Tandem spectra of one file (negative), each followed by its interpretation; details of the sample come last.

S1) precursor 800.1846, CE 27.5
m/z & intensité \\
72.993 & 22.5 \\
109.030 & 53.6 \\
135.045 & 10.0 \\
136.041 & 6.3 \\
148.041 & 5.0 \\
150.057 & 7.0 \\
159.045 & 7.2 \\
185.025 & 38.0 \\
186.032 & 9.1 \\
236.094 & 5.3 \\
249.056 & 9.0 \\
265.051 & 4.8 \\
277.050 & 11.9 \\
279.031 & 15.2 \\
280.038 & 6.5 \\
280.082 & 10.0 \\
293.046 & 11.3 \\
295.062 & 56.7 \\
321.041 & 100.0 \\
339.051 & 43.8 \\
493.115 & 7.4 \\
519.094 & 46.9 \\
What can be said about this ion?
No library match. Formula: undetermined. Small ions: 109.030 C6H5O2-, 72.993 C2HO3-.

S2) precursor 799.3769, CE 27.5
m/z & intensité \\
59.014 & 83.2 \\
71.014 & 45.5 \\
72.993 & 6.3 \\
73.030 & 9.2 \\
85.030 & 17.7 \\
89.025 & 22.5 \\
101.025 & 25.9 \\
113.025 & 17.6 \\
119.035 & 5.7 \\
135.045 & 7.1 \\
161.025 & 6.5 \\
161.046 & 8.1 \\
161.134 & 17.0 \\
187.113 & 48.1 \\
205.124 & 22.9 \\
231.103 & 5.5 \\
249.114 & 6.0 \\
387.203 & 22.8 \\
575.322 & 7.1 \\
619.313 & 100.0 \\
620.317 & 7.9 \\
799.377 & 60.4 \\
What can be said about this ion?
Ion formula probably C39H59O17-.
Assigned peaks: 59.014 = C2H3O2-; 71.014 = C3H3O2-; 72.993 = C2HO3-; 73.030 = C3H5O2-; 85.030 = C4H5O2-; 89.025 = C3H5O3-; 101.025 = C4H5O3-; 113.025 = C5H5O3-; 119.035 = C4H7O4-; 135.045 = C8H7O2-; 161.025 = C9H5O3-; 161.046 = C6H9O5-; 161.134 = C12H17-; 187.113 = C13H15O-; 205.124 = C13H17O2-; 231.103 = C14H15O3-; 249.114 = C14H17O4-; 387.203 = C19H31O8-; 575.322 = C32H47O9-; 619.313 = C33H47O11-; 799.377 = C39H59O17- (precursor)
Possible structures for C38H58O15 [M+HCOO]- (probability): COC1C(O)C(OC2CCC3(C)C(CCC4C3CCC3(C)C(C5=CC(=O)OC5)C(OC(C)=O)CC43O)C2)OC(C)C1OC1OC(CO)C(O)C(O)C1O, p=0.10; COC1C(O)C(C)OC(OC2C(CO)OC(OC3CC4CCC5C(CCC6(C)C(C7=CC(=O)OC7)CCC56O)C4(C)C(OC(C)=O)C3)C(O)C2O)C1O, p=0.05; not listed, p=0.85

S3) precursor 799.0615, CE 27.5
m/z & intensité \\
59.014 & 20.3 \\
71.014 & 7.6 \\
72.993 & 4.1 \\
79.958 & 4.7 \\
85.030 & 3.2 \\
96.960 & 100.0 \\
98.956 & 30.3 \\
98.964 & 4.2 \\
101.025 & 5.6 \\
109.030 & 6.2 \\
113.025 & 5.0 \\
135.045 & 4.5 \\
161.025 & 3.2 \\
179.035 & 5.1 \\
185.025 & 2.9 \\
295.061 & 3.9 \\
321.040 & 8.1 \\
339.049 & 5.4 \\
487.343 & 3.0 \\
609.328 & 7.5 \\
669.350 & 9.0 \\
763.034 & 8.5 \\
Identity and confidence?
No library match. Formula: undetermined. Small ions: 109.030 C6H5O2-, 101.025 C4H5O3-, 71.014 C3H3O2-, 59.014 C2H3O2-.

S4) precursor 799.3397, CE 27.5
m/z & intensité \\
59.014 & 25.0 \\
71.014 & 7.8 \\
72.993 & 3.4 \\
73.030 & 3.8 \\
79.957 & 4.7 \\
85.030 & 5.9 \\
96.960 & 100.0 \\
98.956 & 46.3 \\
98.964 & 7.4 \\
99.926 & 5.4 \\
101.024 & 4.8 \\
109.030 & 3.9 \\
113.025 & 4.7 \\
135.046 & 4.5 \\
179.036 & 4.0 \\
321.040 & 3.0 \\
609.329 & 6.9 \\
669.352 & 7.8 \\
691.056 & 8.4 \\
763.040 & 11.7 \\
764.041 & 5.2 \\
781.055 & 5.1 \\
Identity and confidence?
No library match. Formula: undetermined. Small ions: 85.030 C4H5O2-, 71.014 C3H3O2-, 59.014 C2H3O2-.

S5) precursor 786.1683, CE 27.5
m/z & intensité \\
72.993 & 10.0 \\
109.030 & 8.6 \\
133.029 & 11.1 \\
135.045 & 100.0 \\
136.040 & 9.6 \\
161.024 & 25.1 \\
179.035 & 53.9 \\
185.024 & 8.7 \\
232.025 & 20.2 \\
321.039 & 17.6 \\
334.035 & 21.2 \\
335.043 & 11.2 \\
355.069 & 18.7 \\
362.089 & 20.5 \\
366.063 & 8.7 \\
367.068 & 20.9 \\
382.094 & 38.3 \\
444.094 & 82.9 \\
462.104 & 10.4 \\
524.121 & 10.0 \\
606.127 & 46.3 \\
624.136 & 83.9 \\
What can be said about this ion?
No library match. Formula: undetermined. Small ions: 109.030 C6H5O2-, 72.993 C2HO3-.

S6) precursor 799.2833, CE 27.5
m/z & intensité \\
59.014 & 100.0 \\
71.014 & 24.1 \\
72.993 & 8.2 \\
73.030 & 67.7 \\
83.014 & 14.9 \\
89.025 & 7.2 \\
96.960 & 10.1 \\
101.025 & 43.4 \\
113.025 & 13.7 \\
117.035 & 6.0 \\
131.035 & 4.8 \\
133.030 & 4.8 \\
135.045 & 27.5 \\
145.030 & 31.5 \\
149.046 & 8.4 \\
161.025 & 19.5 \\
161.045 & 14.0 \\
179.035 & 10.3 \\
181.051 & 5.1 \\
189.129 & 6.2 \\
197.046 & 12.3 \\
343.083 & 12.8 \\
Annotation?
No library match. Formula: undetermined. Small ions: 149.046 C5H9O5-, 113.025 C5H5O3-, 101.025 C4H5O3-, 89.025 C3H5O3-, 83.014 C4H3O2-, 73.030 C3H5O2-, 72.993 C2HO3-, 71.014 C3H3O2-, 59.014 C2H3O2-.

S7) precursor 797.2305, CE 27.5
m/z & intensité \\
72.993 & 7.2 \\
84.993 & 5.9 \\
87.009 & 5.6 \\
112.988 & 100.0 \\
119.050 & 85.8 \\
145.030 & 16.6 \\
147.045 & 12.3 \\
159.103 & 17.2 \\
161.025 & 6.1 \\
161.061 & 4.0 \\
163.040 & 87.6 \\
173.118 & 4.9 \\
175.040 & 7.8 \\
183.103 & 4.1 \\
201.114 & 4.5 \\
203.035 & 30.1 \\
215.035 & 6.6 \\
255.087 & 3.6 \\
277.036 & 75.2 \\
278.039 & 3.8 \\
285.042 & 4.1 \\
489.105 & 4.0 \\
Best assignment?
Ion formula probably C39H41O18-.
Assigned peaks: 72.993 = C2HO3-; 84.993 = C3HO3-; 87.009 = C3H3O3-; 112.988 = C4HO4-; 119.050 = C8H7O-; 145.030 = C9H5O2-; 147.045 = C9H7O2-; 159.103 = C8H15O3-; 161.025 = C9H5O3-; 161.061 = C10H9O2-; 163.040 = C9H7O3-; 173.118 = C9H17O3-; 175.040 = C10H7O3-; 183.103 = C10H15O3-; 201.114 = C10H17O4-; 203.035 = C11H7O4-; 215.035 = C12H7O4-; 277.036 = C13H9O7-; 285.042 = C15H9O6-; 489.105 = C23H21O12-

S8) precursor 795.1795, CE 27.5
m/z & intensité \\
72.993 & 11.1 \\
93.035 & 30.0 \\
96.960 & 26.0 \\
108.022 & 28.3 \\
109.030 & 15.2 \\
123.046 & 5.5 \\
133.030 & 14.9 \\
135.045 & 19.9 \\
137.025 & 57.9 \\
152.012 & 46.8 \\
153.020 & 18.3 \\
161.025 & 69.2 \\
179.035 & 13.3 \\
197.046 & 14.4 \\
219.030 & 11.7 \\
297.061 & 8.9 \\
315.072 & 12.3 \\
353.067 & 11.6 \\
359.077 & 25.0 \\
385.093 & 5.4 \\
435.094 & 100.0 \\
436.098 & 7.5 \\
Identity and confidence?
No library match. Formula: undetermined. Small ions: 123.046 C7H7O2-, 109.030 C6H5O2-, 93.035 C6H5O-, 72.993 C2HO3-.

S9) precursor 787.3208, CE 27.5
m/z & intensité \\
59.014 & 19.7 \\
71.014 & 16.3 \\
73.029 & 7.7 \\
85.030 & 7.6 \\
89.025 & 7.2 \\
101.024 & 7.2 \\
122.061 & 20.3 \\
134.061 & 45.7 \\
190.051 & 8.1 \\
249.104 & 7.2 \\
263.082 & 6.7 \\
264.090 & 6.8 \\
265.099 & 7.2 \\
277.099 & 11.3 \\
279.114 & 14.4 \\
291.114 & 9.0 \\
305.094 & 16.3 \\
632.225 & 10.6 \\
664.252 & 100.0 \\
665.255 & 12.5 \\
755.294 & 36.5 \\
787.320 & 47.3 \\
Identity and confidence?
Ion formula probably C41H47N4O12-.
Assigned peaks: 59.014 = C2H3O2-; 71.014 = C3H3O2-; 73.029 = C3H5O2-; 85.030 = C4H5O2-; 89.025 = C3H5O3-; 101.024 = C4H5O3-; 122.061 = C7H8NO-; 134.061 = C8H8NO-; 190.051 = C10H8NO3-; 249.104 = C16H13N2O-; 263.082 = C16H11N2O2-; 265.099 = C16H13N2O2-; 277.099 = C17H13N2O2-; 279.114 = C17H15N2O2-; 291.114 = C18H15N2O2-; 305.094 = C18H13N2O3-; 632.225 = C33H34N3O10-; 664.252 = C34H38N3O11-; 755.294 = C40H43N4O11- (CH4O lost); 787.320 = C41H47N4O12- (precursor)

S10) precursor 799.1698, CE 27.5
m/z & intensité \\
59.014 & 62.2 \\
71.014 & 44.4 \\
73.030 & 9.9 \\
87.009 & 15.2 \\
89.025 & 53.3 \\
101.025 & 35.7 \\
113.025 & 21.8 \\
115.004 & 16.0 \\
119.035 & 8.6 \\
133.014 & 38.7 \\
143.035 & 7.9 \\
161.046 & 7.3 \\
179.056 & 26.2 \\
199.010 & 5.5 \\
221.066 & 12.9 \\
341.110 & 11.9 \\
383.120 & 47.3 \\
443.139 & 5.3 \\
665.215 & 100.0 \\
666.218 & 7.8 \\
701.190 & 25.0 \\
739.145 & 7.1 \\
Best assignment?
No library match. Formula: undetermined. Small ions: 161.046 C6H9O5-, 143.035 C6H7O4-, 115.004 C4H3O4-, 113.025 C5H5O3-, 101.025 C4H5O3-, 89.025 C3H5O3-, 87.009 C3H3O3-, 73.030 C3H5O2-, 71.014 C3H3O2-, 59.014 C2H3O2-.

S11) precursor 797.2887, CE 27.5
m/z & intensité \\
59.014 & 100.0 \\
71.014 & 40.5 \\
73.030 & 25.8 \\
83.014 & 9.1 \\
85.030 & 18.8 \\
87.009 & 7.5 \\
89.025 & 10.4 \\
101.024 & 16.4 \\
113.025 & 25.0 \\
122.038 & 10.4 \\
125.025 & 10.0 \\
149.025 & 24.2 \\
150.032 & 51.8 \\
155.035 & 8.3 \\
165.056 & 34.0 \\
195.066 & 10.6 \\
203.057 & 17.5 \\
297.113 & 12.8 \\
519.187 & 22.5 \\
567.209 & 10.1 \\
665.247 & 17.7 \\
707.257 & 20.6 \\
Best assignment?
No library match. Formula: undetermined. Precursor loses C5H8O4 to 665.247. Small ions: 155.035 C7H7O4-, 125.025 C6H5O3-, 113.025 C5H5O3-, 101.024 C4H5O3-, 89.025 C3H5O3-, 87.009 C3H3O3-, 85.030 C4H5O2-, 83.014 C4H3O2-, 73.030 C3H5O2-, 71.014 C3H3O2-, 59.014 C2H3O2-.

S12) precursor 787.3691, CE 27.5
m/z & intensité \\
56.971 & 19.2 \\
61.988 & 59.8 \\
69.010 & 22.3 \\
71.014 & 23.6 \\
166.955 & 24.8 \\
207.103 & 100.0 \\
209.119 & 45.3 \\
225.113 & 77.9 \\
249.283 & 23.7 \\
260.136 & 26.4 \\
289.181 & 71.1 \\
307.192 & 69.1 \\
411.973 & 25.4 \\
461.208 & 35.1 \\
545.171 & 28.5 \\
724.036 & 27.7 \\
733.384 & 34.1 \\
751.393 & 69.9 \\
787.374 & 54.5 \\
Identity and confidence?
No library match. Formula: undetermined. Precursor loses HCl to 751.393. Small ions: 71.014 C3H3O2-, 69.010 C2HN2O-.

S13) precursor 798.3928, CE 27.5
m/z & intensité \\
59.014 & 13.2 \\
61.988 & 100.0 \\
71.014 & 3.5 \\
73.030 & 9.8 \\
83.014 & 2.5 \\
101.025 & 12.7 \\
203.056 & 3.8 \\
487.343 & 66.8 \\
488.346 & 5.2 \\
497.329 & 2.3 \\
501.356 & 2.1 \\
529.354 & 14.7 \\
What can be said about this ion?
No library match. Formula: undetermined. Small ions: 101.025 C4H5O3-, 73.030 C3H5O2-, 59.014 C2H3O2-.

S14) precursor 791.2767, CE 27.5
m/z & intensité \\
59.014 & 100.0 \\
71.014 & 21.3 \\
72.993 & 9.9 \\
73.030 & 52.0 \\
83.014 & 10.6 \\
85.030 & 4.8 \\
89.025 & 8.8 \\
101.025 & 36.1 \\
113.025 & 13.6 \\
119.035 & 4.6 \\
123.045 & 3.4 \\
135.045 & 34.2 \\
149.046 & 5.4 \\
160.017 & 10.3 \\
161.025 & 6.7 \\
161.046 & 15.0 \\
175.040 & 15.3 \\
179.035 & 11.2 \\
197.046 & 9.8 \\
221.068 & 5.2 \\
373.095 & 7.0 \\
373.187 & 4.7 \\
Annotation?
Ion formula probably C38H47O18-.
Assigned peaks: 59.014 = C2H3O2-; 71.014 = C3H3O2-; 72.993 = C2HO3-; 73.030 = C3H5O2-; 83.014 = C4H3O2-; 85.030 = C4H5O2-; 89.025 = C3H5O3-; 101.025 = C4H5O3-; 113.025 = C5H5O3-; 119.035 = C4H7O4-; 135.045 = C8H7O2-; 149.046 = C5H9O5-; 161.025 = C9H5O3-; 161.046 = C6H9O5-; 175.040 = C10H7O3-; 179.035 = C9H7O4-; 197.046 = C9H9O5-; 221.068 = C8H13O7-; 373.187 = C18H29O8-

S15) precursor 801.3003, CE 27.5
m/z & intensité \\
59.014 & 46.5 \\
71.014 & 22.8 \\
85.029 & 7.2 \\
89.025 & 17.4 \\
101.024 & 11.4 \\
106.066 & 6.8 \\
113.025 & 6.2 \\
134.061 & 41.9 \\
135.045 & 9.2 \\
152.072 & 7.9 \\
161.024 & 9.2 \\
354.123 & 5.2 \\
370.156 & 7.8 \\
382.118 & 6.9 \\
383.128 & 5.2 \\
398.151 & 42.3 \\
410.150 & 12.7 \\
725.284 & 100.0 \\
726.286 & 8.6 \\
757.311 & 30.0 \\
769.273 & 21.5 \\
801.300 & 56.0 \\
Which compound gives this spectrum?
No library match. Formula: undetermined. Precursor loses CO2 to 757.311. Small ions: 152.072 C8H10NO2-, 113.025 C5H5O3-, 106.066 C7H8N-, 101.024 C4H5O3-, 89.025 C3H5O3-, 85.029 C4H5O2-, 71.014 C3H3O2-, 59.014 C2H3O2-.

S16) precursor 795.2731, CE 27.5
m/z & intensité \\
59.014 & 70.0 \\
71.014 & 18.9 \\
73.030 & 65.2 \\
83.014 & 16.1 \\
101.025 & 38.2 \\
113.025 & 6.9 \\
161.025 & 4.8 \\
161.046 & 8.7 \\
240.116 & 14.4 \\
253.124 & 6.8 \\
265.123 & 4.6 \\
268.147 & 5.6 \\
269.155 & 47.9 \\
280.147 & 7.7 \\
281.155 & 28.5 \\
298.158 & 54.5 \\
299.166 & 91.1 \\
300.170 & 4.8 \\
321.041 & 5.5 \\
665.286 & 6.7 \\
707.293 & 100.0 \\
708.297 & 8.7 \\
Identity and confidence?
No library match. Formula: undetermined. Small ions: 161.046 C6H9O5-, 113.025 C5H5O3-, 101.025 C4H5O3-, 83.014 C4H3O2-, 73.030 C3H5O2-, 71.014 C3H3O2-, 59.014 C2H3O2-.

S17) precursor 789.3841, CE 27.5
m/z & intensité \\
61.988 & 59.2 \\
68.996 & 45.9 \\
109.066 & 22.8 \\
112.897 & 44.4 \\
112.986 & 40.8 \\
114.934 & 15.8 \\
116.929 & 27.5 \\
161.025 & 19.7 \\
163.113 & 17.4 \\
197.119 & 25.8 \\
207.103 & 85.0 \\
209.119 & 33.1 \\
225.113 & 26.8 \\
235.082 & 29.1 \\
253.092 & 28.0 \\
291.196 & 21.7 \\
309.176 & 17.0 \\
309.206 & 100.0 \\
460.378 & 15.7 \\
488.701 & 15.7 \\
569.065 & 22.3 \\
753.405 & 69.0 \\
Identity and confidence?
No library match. Formula: undetermined. Small ions: 163.113 C11H15O-, 109.066 C7H9O-.

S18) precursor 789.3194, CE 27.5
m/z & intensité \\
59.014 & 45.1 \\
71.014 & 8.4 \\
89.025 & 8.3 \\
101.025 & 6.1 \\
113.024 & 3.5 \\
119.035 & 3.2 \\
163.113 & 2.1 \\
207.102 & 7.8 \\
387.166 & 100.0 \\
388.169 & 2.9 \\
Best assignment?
Ion formula probably C36H53O19-.
Assigned peaks: 59.014 = C2H3O2-; 71.014 = C3H3O2-; 89.025 = C3H5O3-; 101.025 = C4H5O3-; 207.102 = C12H15O3-; 387.166 = C18H27O9-

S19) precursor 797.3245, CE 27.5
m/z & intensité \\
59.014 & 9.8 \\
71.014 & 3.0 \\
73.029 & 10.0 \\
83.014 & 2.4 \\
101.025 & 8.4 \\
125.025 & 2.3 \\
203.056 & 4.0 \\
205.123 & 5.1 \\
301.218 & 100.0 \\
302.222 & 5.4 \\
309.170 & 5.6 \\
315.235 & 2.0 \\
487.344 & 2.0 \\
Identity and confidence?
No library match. Formula: undetermined. Small ions: 101.025 C4H5O3-, 73.029 C3H5O2-, 59.014 C2H3O2-.

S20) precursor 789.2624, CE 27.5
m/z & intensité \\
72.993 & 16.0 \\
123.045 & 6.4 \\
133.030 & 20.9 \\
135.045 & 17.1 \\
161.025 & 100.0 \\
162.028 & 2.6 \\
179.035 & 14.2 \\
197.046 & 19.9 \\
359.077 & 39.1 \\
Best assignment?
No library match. Formula: undetermined. Small ions: 123.045 C7H7O2-, 72.993 C2HO3-.

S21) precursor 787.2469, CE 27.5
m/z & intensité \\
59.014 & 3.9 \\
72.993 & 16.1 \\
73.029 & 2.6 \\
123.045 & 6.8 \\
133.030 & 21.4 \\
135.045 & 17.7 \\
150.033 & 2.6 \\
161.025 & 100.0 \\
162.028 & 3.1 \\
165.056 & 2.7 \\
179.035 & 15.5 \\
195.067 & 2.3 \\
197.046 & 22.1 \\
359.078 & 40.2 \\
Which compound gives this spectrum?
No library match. Formula: undetermined. Small ions: 123.045 C7H7O2-, 72.993 C2HO3-.

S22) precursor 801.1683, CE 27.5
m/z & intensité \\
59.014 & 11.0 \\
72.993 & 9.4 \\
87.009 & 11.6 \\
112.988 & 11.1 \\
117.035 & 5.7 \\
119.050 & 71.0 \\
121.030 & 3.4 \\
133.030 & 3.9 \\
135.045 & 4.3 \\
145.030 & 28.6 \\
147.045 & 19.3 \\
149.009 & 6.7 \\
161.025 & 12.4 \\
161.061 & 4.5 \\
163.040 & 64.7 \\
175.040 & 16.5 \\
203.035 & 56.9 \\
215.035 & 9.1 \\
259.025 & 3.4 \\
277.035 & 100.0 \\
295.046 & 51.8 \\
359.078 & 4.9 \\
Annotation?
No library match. Formula: undetermined. Small ions: 87.009 C3H3O3-, 72.993 C2HO3-, 59.014 C2H3O2-.
